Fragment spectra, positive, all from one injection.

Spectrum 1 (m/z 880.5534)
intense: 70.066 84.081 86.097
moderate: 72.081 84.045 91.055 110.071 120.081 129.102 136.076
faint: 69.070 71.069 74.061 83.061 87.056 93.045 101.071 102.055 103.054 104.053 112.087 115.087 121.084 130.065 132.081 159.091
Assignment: Fragments with one fitting formula: 159.091 C10H11N2+, 130.065 C9H8N+, 120.081 C8H10N+, 110.071 C5H8N3+, 103.054 C8H7+, 102.055 C4H8NO2+, 101.071 C4H9N2O+, 91.055 C7H7+, 87.056 C3H7N2O+, 86.097 C5H12N+, 84.081 C5H10N+, 84.045 C4H6NO+, 83.061 C4H7N2+, 74.061 C3H8NO+, 72.081 C4H10N+, 70.066 C4H8N+. Possible markers: 120.081 (phenylalanine immonium), 110.071 (histidine immonium), 86.097 (leucine or isoleucine immonium). tR 154 s.

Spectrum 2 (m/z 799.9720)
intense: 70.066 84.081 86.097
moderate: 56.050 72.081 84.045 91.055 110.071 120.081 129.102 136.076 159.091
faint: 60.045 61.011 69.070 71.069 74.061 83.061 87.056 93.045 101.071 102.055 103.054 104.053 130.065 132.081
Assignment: Fragments with one fitting formula: 159.091 C10H11N2+, 132.081 C9H10N+, 130.065 C9H8N+, 120.081 C8H10N+, 110.071 C5H8N3+, 103.054 C8H7+, 102.055 C4H8NO2+, 101.071 C4H9N2O+, 91.055 C7H7+, 87.056 C3H7N2O+, 86.097 C5H12N+, 84.081 C5H10N+, 84.045 C4H6NO+, 83.061 C4H7N2+, 74.061 C3H8NO+, 72.081 C4H10N+, 70.066 C4H8N+, 69.070 C5H9+, 60.045 C2H6NO+, 56.050 C3H6N+. Possible markers: 120.081 (phenylalanine immonium), 110.071 (histidine immonium), 86.097 (leucine or isoleucine immonium). tR 155 s.

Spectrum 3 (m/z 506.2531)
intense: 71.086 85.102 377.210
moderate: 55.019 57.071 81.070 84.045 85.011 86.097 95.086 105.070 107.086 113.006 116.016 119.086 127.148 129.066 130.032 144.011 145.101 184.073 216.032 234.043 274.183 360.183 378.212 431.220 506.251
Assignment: Formula candidates: C22H40N3O8S+ (100% of fragment height). Fragments with one fitting formula: 145.101 C11H13+, 129.066 C5H9N2O2+, 127.148 C9H19+, 119.086 C9H11+, 107.086 C8H11+, 105.070 C8H9+, 95.086 C7H11+, 86.097 C5H12N+, 85.102 C6H13+, 84.045 C4H6NO+, 81.070 C6H9+, 71.086 C5H11+, 57.071 C4H9+, 55.019 C3H3O+. Possible markers: 84.045 (glutamate or glutamine fragment). tR 158 s.

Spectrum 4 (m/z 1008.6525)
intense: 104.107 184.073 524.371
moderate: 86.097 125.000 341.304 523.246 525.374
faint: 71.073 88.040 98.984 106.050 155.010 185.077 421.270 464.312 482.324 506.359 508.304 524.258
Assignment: Fragments with one fitting formula: 106.050 C3H8NO3+, 104.107 C5H14NO+, 88.040 C3H6NO2+, 86.097 C5H12N+. Possible markers: 104.107 (choline). tR 193 s.

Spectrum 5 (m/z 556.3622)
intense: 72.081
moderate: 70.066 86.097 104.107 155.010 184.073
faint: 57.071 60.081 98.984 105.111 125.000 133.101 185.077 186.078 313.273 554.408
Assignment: Formula candidates: C26H55NO9P+ (77% of fragment height). Fragments with one fitting formula: 133.101 C10H13+, 104.107 C5H14NO+, 86.097 C5H12N+, 72.081 C4H10N+, 70.066 C4H8N+. Possible markers: 104.107 (choline). tR 193 s.

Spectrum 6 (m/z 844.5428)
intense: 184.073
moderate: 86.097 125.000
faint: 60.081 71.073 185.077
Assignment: Tentative composition C46H80NNaO9P+. tR 211 s.
Fragment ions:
  86.097 C5H12N+
  60.081 C3H10N+

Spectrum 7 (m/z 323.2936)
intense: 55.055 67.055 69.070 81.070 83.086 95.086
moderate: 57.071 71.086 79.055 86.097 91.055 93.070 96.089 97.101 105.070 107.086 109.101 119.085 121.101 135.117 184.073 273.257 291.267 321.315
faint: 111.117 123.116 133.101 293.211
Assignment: Mass differences fit CH4O to 291.267. Fragments with one fitting formula: 135.117 C10H15+, 123.116 C9H15+, 121.101 C9H13+, 119.085 C9H11+, 111.117 C8H15+, 109.101 C8H13+, 107.086 C8H11+, 105.070 C8H9+, 97.101 C7H13+, 95.086 C7H11+, 93.070 C7H9+, 91.055 C7H7+, 86.097 C5H12N+, 83.086 C6H11+, 81.070 C6H9+, 79.055 C6H7+, 71.086 C5H11+, 69.070 C5H9+, 67.055 C5H7+, 57.071 C4H9+, 55.055 C4H7+. tR 222 s.

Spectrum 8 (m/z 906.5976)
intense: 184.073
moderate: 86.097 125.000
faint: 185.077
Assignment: Tentative composition C47H87NO13P+. The selected precursor is its M+2 isotope peak. tR 223 s.

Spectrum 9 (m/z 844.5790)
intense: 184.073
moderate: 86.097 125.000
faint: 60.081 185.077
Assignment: Tentative composition C49H83NO8P+. Likely class: Glycerophospholipids. tR 225 s.
Fragment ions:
  184.073 C5H15NO4P+
  125.000 C2H6O4P+
  86.097 C5H12N+
  60.081 C3H10N+

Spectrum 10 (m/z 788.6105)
intense: 184.073
moderate: 67.055 79.055 81.070 86.097 91.055 125.000 649.517
faint: 55.055 60.081 69.070 83.086 93.070 95.086 105.070 185.077 186.078
Assignment: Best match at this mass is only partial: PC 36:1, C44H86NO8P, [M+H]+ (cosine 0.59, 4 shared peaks). Fragments with one fitting formula: 105.070 C8H9+, 95.086 C7H11+, 93.070 C7H9+, 91.055 C7H7+, 86.097 C5H12N+, 81.070 C6H9+, 79.055 C6H7+, 69.070 C5H9+, 67.055 C5H7+, 60.081 C3H10N+, 55.055 C4H7+. tR 232 s.

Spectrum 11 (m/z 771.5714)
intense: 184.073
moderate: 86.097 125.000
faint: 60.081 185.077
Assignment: Tentative composition C43H81NO8P+. The selected precursor is its M+1 isotope peak. tR 238 s.

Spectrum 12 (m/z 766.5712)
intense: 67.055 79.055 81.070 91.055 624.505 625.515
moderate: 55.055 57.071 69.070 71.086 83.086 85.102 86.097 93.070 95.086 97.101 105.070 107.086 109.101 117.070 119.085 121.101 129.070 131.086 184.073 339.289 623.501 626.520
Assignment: The ion is C44H81NO7P+. Likely class: Glycerophospholipids. This scan alone may not settle the call. tR 239 s.
Fragment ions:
  623.501 C34H72O7P+
  339.289 C21H39O3+
  184.073 C5H15NO4P+
  131.086 C10H11+
  129.070 C10H9+
  121.101 C9H13+
  119.085 C9H11+
  117.070 C9H9+
  109.101 C8H13+
  107.086 C8H11+
  105.070 C8H9+
  97.101 C7H13+
  95.086 C7H11+
  93.070 C7H9+
  91.055 C7H7+
  86.097 C5H12N+
  85.102 C6H13+
  83.086 C6H11+
  81.070 C6H9+
  79.055 C6H7+
  71.086 C5H11+
  69.070 C5H9+
  67.055 C5H7+
  57.071 C4H9+
  55.055 C4H7+

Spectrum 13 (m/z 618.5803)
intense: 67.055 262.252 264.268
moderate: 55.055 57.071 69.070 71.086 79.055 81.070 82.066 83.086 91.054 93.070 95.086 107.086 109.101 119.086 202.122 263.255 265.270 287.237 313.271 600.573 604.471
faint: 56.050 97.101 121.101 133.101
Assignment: The ion is C40H76NO3+. tR 273 s.
Fragment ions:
  600.573 C40H74NO2+ (H2O lost)
  287.237 C20H31O+
  264.268 C18H34N+
  202.122 C13H16NO+
  133.101 C10H13+
  121.101 C9H13+
  119.086 C9H11+
  109.101 C8H13+
  107.086 C8H11+
  97.101 C7H13+
  95.086 C7H11+
  93.070 C7H9+
  91.054 C7H7+
  83.086 C6H11+
  82.066 C5H8N+
  81.070 C6H9+
  79.055 C6H7+
  71.086 C5H11+
  69.070 C5H9+
  67.055 C5H7+
  57.071 C4H9+
  56.050 C3H6N+
  55.055 C4H7+

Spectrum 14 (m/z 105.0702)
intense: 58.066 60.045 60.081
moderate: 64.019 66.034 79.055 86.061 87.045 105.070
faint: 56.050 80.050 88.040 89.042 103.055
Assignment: Tentative composition C8H9+. Possibly formed in the source. tR 273 s.

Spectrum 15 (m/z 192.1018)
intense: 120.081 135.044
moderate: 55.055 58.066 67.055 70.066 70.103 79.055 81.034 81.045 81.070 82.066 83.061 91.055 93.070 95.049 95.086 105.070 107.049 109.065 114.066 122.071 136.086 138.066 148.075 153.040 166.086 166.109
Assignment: Tentative composition C11H14NO2+. tR 279 s.
Fragment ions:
  166.086 C9H12NO2+ (C2H2 lost)
  148.075 C9H10NO+ (C2H4O lost)
  135.044 C8H7O2+ (C3H7N lost)
  120.081 C8H10N+ (C3H4O2 lost)
  109.065 C7H9O+ (C4H5NO lost)
  107.049 C7H7O+ (C4H7NO lost)
  105.070 C8H9+ (C3H5NO2 lost)
  95.086 C7H11+ (C4H3NO2 lost)
  95.049 C6H7O+ (C5H7NO lost)
  93.070 C7H9+ (C4H5NO2 lost)
  91.055 C7H7+
  82.066 C5H8N+
  81.070 C6H9+
  81.034 C5H5O+
  79.055 C6H7+
  70.066 C4H8N+
  67.055 C5H7+
  58.066 C3H8N+
  55.055 C4H7+

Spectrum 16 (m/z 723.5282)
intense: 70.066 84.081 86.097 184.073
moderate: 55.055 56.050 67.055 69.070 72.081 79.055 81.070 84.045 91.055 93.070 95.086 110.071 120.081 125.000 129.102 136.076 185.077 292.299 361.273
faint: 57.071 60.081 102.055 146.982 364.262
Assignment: Fragments with one fitting formula: 120.081 C8H10N+, 110.071 C5H8N3+, 102.055 C4H8NO2+, 95.086 C7H11+, 93.070 C7H9+, 91.055 C7H7+, 86.097 C5H12N+, 84.081 C5H10N+, 84.045 C4H6NO+, 81.070 C6H9+, 79.055 C6H7+, 72.081 C4H10N+, 70.066 C4H8N+, 69.070 C5H9+, 67.055 C5H7+, 60.081 C3H10N+, 57.071 C4H9+, 56.050 C3H6N+, 55.055 C4H7+. Possible markers: 120.081 (phenylalanine immonium), 110.071 (histidine immonium), 91.055 (benzyl or tropylium). tR 343 s.

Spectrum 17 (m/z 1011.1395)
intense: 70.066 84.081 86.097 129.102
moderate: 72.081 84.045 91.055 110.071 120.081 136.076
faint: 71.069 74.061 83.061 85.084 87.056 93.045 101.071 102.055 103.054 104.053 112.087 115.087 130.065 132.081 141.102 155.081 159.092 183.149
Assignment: Fragments with one fitting formula: 159.092 C10H11N2+, 130.065 C9H8N+, 120.081 C8H10N+, 110.071 C5H8N3+, 102.055 C4H8NO2+, 101.071 C4H9N2O+, 91.055 C7H7+, 87.056 C3H7N2O+, 86.097 C5H12N+, 84.081 C5H10N+, 84.045 C4H6NO+, 83.061 C4H7N2+, 74.061 C3H8NO+, 72.081 C4H10N+, 70.066 C4H8N+. Possible markers: 120.081 (phenylalanine immonium), 110.071 (histidine immonium), 84.081 (lysine or pipecolate immonium). tR 347 s.

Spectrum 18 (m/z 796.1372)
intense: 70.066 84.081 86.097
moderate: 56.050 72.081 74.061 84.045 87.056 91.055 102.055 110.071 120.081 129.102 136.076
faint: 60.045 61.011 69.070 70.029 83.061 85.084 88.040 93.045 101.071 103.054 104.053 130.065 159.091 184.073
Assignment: Fragments with one fitting formula: 159.091 C10H11N2+, 130.065 C9H8N+, 120.081 C8H10N+, 110.071 C5H8N3+, 103.054 C8H7+, 102.055 C4H8NO2+, 101.071 C4H9N2O+, 93.045 C5H5N2+, 91.055 C7H7+, 87.056 C3H7N2O+, 86.097 C5H12N+, 84.081 C5H10N+, 84.045 C4H6NO+, 83.061 C4H7N2+, 74.061 C3H8NO+, 72.081 C4H10N+, 70.066 C4H8N+, 69.070 C5H9+, 60.045 C2H6NO+, 56.050 C3H6N+. Possible markers: 120.081 (phenylalanine immonium), 110.071 (histidine immonium), 84.081 (lysine or pipecolate immonium). tR 352 s.

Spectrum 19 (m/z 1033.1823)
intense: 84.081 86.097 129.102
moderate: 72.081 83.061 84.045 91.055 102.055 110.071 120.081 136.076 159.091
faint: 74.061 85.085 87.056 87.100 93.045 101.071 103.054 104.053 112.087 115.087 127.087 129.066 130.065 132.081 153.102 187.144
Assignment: Fragments with one fitting formula: 159.091 C10H11N2+, 132.081 C9H10N+, 130.065 C9H8N+, 120.081 C8H10N+, 115.087 C5H11N2O+, 110.071 C5H8N3+, 103.054 C8H7+, 102.055 C4H8NO2+, 101.071 C4H9N2O+, 93.045 C5H5N2+, 91.055 C7H7+, 87.056 C3H7N2O+, 86.097 C5H12N+, 84.081 C5H10N+, 84.045 C4H6NO+, 83.061 C4H7N2+, 74.061 C3H8NO+, 72.081 C4H10N+. Possible markers: 120.081 (phenylalanine immonium), 110.071 (histidine immonium), 84.081 (lysine or pipecolate immonium). tR 352 s.

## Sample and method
Species: Mus musculus
Acquired on: Q Exactive Plus
Preparation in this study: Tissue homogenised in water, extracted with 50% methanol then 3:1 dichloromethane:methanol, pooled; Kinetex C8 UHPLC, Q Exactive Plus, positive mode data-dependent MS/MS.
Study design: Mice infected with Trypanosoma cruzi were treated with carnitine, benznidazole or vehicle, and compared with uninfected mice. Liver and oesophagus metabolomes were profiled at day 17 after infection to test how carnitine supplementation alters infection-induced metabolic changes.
Health: acute Chagas disease
Treatment: infected, benznidazole
Time: 17 days after infection
Method: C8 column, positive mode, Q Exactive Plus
Strain: C3H/HeJ
Material: liver
Project: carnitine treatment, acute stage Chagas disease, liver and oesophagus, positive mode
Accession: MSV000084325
